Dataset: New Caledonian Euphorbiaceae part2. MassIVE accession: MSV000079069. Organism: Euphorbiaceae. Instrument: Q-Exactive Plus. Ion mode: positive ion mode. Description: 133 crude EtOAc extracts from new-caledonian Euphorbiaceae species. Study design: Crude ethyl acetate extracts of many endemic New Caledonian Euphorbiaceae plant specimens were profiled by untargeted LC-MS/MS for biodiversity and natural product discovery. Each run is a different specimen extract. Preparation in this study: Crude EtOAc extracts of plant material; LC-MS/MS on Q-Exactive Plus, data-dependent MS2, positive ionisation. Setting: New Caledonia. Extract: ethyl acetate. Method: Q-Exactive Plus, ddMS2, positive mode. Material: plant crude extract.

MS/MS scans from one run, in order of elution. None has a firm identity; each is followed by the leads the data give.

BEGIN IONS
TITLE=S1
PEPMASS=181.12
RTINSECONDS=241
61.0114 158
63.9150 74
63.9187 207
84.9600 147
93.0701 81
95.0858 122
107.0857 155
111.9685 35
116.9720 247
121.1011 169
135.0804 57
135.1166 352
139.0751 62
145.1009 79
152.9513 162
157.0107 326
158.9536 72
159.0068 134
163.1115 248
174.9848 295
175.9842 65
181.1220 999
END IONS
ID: Small ions: 135.0804 C9H11O+, 107.0857 C8H11+. No formula scored well. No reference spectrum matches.

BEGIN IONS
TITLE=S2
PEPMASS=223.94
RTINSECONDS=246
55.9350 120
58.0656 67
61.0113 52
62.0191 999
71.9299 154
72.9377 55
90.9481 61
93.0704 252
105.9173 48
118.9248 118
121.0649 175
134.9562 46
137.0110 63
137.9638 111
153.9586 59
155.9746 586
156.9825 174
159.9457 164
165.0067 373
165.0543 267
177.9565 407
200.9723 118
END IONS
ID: No formula scored well. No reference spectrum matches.

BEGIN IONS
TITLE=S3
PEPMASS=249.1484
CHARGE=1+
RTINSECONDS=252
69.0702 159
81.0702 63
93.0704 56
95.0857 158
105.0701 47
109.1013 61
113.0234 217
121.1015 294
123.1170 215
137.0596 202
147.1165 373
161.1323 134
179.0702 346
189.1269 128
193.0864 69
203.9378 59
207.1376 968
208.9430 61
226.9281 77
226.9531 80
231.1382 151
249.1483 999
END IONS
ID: Small ions: 161.1323 C12H17+, 123.1170 C9H15+, 113.0234 C5H5O3+, 109.1013 C8H13+, 95.0857 C7H11+, 93.0704 C7H9+, 81.0702 C6H9+, 69.0702 C5H9+. No formula scored well. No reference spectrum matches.

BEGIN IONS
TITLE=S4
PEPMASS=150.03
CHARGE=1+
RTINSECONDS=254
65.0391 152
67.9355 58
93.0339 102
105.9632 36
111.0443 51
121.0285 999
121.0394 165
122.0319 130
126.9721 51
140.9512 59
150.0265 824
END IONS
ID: Small ions: 111.0443 C6H7O2+, 93.0339 C6H5O+. No formula scored well. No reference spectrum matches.

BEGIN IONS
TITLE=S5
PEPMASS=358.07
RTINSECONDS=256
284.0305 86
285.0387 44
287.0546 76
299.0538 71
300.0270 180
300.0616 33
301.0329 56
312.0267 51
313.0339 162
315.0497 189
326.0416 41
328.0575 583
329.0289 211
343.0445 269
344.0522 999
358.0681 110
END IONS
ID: Probably not a sample metabolite as such: iron adduct ion, FeC14H22O7+. (p = 0.90)

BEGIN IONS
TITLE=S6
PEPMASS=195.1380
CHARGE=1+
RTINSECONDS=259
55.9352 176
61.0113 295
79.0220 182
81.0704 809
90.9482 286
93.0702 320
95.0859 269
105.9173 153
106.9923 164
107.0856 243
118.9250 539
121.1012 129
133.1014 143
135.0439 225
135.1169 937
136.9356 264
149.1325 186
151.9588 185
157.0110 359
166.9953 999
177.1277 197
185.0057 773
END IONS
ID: Small ions: 149.1325 C11H17+, 135.1169 C10H15+, 133.1014 C10H13+, 107.0856 C8H11+, 95.0859 C7H11+, 93.0702 C7H9+, 81.0704 C6H9+. No formula scored well. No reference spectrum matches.

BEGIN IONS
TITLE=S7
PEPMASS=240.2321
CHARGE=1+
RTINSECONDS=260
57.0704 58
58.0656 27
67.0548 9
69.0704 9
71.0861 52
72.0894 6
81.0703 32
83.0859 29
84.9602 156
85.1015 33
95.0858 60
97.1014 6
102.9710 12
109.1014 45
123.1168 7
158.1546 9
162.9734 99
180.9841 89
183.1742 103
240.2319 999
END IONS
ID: Small ions: 158.1546 C9H20NO+, 109.1014 C8H13+, 95.0858 C7H11+, 85.1015 C6H13+, 83.0859 C6H11+, 81.0703 C6H9+, 71.0861 C5H11+, 69.0704 C5H9+, 67.0548 C5H7+, 58.0656 C3H8N+, 57.0704 C4H9+. No formula scored well. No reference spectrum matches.

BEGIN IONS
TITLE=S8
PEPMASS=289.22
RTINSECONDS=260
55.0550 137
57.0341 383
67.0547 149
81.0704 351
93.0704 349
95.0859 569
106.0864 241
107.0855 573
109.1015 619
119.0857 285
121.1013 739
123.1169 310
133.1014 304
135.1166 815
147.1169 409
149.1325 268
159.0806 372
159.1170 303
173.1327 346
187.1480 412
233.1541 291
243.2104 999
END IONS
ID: Small ions: 106.0864 C4H12NO2+, 81.0704 C6H9+, 67.0547 C5H7+. No formula scored well. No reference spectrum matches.

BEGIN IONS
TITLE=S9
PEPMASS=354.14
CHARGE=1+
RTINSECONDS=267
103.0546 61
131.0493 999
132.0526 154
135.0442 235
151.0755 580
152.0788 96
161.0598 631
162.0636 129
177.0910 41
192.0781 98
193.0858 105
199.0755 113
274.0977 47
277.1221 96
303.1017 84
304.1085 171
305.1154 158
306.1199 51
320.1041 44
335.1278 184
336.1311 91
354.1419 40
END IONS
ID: Probably not a sample metabolite as such: calcium adduct ion, CaC14H26N4O2S+. (p = 0.59)

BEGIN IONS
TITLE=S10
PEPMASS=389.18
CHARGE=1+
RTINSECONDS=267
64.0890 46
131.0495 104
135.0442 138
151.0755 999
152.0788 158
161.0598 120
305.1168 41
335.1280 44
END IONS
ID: Ion C21H26NO6+, likely [M+NH4]+ of C21H22O6; structure open. The selected precursor is its M+1 isotope peak. (p = 0.76)

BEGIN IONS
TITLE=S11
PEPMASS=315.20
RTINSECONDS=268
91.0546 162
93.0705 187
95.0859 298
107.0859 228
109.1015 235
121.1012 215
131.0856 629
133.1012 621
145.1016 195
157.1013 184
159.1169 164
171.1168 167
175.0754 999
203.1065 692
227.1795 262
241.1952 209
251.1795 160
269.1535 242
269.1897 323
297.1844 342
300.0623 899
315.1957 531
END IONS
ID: Small ions: 109.1015 C8H13+, 107.0859 C8H11+, 95.0859 C7H11+, 93.0705 C7H9+, 91.0546 C7H7+. Possible markers: 91.0546 (benzyl or tropylium). No formula scored well. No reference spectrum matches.

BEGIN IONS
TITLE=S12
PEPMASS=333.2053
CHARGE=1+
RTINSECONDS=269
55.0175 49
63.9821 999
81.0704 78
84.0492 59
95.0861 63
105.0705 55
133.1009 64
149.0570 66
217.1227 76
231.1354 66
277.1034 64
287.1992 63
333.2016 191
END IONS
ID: Small ions: 105.0705 C8H9+, 95.0861 C7H11+, 81.0704 C6H9+. No formula scored well. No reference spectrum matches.

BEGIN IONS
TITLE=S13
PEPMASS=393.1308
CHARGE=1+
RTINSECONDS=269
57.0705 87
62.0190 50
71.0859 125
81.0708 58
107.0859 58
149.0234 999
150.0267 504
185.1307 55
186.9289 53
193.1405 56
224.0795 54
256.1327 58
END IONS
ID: Small ions: 107.0859 C8H11+, 71.0859 C5H11+. No formula scored well. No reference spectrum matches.

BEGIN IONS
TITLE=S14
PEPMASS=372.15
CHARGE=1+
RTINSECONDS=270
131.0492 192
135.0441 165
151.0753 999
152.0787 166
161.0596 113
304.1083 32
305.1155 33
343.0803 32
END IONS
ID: No formula scored well. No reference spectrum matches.

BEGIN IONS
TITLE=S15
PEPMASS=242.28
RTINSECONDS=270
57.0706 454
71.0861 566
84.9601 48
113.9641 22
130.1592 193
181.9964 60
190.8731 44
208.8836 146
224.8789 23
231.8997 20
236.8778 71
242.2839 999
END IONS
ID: No formula scored well. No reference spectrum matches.
